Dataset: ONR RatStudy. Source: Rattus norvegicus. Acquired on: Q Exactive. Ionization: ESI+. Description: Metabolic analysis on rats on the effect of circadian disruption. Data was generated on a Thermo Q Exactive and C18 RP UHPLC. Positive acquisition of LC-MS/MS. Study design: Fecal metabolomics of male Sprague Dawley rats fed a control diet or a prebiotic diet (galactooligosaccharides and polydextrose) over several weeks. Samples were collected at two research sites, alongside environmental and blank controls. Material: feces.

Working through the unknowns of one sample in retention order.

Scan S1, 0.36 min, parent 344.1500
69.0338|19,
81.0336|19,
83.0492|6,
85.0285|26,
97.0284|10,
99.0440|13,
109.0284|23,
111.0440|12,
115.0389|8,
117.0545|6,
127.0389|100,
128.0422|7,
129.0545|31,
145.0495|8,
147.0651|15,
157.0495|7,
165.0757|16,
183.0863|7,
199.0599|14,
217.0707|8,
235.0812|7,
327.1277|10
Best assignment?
Tentative formulas, best first: C19H22NO5+ 0.51. If C19H22NO5+: assigned ions: 199.0599 C9H11O5+, 165.0757 C6H13O5+, 157.0495 C7H9O4+, 147.0651 C6H11O4+, 145.0495 C6H9O4+, 129.0545 C6H9O3+, 127.0389 C6H7O3+, 117.0545 C5H9O3+, 115.0389 C5H7O3+, 111.0440 C6H7O2+, 109.0284 C6H5O2+, 99.0440 C5H7O2+, 97.0284 C5H5O2+, 85.0285 C4H5O2+, 83.0492 C5H7O+, 81.0336 C5H5O+, 69.0338 C4H5O+.

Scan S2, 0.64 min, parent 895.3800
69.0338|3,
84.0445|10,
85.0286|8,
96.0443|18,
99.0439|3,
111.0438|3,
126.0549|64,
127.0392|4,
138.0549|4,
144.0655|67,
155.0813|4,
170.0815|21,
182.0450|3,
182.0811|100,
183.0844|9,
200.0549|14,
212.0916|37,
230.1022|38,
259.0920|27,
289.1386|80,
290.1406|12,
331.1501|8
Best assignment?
By mass alone: 170.0815 C8H12NO3+, 144.0655 C6H10NO3+, 85.0286 C4H5O2+, 84.0445 C4H6NO+.

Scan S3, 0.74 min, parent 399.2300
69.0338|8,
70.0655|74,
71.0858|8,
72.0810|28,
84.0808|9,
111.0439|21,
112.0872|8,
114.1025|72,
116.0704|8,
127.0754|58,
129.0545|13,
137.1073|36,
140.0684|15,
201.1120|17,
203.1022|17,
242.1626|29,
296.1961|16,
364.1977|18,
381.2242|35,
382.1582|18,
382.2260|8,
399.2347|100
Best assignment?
By mass alone: 137.1073 C8H13N2+, 116.0704 C5H10NO2+, 84.0808 C5H10N+, 72.0810 C4H10N+, 71.0858 C5H11+, 70.0655 C4H8N+, 69.0338 C4H5O+.

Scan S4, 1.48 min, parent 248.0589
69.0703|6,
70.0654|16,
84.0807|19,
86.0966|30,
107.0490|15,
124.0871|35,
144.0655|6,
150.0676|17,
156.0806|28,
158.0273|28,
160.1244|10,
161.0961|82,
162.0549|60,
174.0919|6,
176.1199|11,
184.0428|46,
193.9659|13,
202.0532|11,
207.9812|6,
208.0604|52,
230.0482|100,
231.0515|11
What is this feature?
Precursor loses H2O to 230.0482, CH2O2 to 202.0532, CH2O2 + H2O to 184.0428. By mass alone: 156.0806 C11H10N+, 144.0655 C6H10NO3+, 86.0966 C5H12N+, 84.0807 C5H10N+, 70.0654 C4H8N+, 69.0703 C5H9+.

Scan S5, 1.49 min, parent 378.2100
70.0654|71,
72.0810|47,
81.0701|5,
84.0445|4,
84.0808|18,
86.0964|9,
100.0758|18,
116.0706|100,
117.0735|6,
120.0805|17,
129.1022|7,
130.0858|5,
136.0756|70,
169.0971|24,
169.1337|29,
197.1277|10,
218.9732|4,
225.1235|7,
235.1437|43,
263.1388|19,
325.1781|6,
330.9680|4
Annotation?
By mass alone: 120.0805 C8H10N+, 116.0706 C5H10NO2+, 86.0964 C5H12N+, 84.0808 C5H10N+, 81.0701 C6H9+, 72.0810 C4H10N+, 70.0654 C4H8N+.

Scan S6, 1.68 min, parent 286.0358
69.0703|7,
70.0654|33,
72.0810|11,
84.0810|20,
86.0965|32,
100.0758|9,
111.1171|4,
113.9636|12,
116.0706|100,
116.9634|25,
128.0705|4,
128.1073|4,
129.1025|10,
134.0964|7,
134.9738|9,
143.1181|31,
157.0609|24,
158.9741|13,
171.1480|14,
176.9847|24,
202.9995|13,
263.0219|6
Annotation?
By mass alone: 84.0810 C5H10N+, 72.0810 C4H10N+, 70.0654 C4H8N+, 69.0703 C5H9+.

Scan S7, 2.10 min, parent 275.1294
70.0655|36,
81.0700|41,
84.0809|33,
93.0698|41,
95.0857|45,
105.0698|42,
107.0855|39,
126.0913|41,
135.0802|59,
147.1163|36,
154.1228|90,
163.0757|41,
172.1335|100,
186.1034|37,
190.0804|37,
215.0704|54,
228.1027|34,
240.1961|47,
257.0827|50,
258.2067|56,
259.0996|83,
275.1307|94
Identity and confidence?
By mass alone: 147.1163 C11H15+, 107.0855 C8H11+, 105.0698 C8H9+, 95.0857 C7H11+, 93.0698 C7H9+, 84.0809 C5H10N+, 81.0700 C6H9+, 70.0655 C4H8N+.

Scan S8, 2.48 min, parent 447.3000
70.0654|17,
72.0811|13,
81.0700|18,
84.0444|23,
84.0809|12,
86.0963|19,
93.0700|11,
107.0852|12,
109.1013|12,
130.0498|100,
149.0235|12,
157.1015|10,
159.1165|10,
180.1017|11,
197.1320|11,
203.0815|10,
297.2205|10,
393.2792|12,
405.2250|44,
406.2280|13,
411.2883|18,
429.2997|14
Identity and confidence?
By mass alone: 159.1165 C12H15+, 157.1015 C12H13+, 130.0498 C5H8NO3+, 109.1013 C8H13+, 107.0852 C8H11+, 93.0700 C7H9+, 86.0963 C5H12N+, 84.0809 C5H10N+, 84.0444 C4H6NO+, 81.0700 C6H9+, 72.0811 C4H10N+, 70.0654 C4H8N+.
